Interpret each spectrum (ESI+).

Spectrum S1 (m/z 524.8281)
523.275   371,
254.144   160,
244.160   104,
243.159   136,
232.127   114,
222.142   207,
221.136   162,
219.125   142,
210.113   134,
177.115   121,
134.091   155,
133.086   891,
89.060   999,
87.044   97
Low-mass fragments fit 89.060 C4H9O2+, 87.044 C4H7O2+. Often a marker: 89.060 (polyethylene glycol unit); isomers are possible. Retention time: 3.5 min.

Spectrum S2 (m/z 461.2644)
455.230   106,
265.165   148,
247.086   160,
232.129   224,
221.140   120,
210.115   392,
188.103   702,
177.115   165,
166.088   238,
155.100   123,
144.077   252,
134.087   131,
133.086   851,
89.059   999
Low-mass fragments fit 133.086 C6H13O3+, 89.059 C4H9O2+. Often a marker: 133.086 (polyethylene glycol unit), 89.059 (polyethylene glycol unit); isomers are possible. Retention time: 3.4 min.

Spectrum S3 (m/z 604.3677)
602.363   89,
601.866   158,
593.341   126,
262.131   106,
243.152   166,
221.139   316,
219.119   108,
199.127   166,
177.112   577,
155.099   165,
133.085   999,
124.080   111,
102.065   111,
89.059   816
Best ion formula, uncertain: C30H54NO11+. This scan alone may not settle the call. (p = 0.89). Retention time: 3.6 min.
Assigned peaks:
- 89.059 C4H9O2+
- 133.085 C6H13O3+
- 177.112 C8H17O4+
- 221.139 C10H21O5+

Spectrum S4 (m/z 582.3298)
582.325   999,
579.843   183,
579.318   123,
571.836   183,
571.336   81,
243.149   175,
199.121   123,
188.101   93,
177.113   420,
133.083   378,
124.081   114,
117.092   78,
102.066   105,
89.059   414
Low-mass fragments fit 89.059 C4H9O2+. Often a marker: 89.059 (polyethylene glycol unit); isomers are possible. Retention time: 3.6 min.

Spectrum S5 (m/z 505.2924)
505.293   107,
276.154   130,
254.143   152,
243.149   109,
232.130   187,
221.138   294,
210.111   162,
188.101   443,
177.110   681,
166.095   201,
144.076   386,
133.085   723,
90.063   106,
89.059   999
Low-mass fragments fit 144.076 C5H10N3O2+, 89.059 C4H9O2+. Often a marker: 89.059 (polyethylene glycol unit); isomers are possible. Retention time: 3.4 min.

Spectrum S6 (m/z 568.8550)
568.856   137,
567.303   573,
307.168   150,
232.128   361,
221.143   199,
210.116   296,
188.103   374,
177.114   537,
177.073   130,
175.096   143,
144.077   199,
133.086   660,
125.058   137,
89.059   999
Low-mass fragments fit 133.086 C6H13O3+, 89.059 C4H9O2+. Often a marker: 133.086 (polyethylene glycol unit), 89.059 (polyethylene glycol unit); isomers are possible. Retention time: 3.6 min.

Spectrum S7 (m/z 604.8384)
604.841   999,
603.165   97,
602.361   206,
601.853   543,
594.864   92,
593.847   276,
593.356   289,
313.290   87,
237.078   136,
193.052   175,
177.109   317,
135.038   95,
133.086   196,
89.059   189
Low-mass fragments fit 133.086 C6H13O3+, 89.059 C4H9O2+. Often a marker: 133.086 (polyethylene glycol unit), 89.059 (polyethylene glycol unit); isomers are possible. Retention time: 3.6 min.

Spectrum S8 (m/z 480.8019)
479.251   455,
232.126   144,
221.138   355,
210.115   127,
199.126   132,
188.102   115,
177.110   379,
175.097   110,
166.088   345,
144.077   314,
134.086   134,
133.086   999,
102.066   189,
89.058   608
Low-mass fragments fit 133.086 C6H13O3+, 102.066 C3H8N3O+. Often a marker: 133.086 (polyethylene glycol unit); isomers are possible. Retention time: 3.4 min.

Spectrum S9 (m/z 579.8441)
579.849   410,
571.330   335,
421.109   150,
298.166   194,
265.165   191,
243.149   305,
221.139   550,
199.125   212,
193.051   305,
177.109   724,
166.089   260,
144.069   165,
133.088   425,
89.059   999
Low-mass fragments fit 89.059 C4H9O2+. Often a marker: 89.059 (polyethylene glycol unit); isomers are possible. Retention time: 3.6 min.

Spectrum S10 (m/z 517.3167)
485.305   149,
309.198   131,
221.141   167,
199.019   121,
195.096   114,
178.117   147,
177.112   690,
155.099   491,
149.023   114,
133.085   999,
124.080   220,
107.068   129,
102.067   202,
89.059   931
Low-mass fragments fit 89.059 C4H9O2+. Often a marker: 89.059 (polyethylene glycol unit); isomers are possible. Retention time: 3.5 min.

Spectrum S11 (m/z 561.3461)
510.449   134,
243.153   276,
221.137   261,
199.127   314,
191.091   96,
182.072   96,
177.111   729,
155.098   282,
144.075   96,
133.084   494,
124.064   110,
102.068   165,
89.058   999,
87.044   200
Best ion formula, uncertain: C25H53O13+. Much of the strong signal is not assigned to this ion. Retention time: 3.6 min.

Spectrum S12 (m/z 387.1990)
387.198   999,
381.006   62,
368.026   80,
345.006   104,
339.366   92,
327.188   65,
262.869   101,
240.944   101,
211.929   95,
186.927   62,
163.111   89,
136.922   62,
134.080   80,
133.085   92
Best ion formula, uncertain: C17H32NaO8+. Another ion of the same compound would help confirm this. Retention time: 3.6 min.

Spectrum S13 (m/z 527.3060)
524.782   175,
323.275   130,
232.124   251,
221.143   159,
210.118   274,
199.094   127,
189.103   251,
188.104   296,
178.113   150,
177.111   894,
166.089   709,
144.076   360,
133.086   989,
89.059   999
Best ion formula, uncertain: C24H47O12+. This scan alone may not settle the call. (p = 0.72). Retention time: 3.5 min.
Assigned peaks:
- 89.059 C4H9O2+
- 133.086 C6H13O3+
- 177.111 C8H17O4+
- 232.124 C18H16+•

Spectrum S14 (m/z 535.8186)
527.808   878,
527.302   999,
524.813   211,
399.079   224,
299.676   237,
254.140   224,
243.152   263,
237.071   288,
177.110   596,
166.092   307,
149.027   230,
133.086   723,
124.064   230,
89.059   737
Low-mass fragments fit 133.086 C6H13O3+, 89.059 C4H9O2+. Often a marker: 133.086 (polyethylene glycol unit), 89.059 (polyethylene glycol unit); isomers are possible. Retention time: 3.5 min.

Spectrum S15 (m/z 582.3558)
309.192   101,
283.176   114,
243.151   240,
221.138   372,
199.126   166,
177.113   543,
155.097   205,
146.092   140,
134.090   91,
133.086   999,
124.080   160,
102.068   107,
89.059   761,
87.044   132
Low-mass fragments fit 89.059 C4H9O2+, 87.044 C4H7O2+. Often a marker: 89.059 (polyethylene glycol unit); isomers are possible. Retention time: 3.6 min.

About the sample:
Organism or sample type: Homo sapiens
Instrument: maXis
Study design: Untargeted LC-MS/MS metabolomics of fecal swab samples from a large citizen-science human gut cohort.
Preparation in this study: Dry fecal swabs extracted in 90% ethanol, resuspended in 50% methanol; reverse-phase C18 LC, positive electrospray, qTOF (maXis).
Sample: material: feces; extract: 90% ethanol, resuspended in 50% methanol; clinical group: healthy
Data set: AmericanGut3K dataset
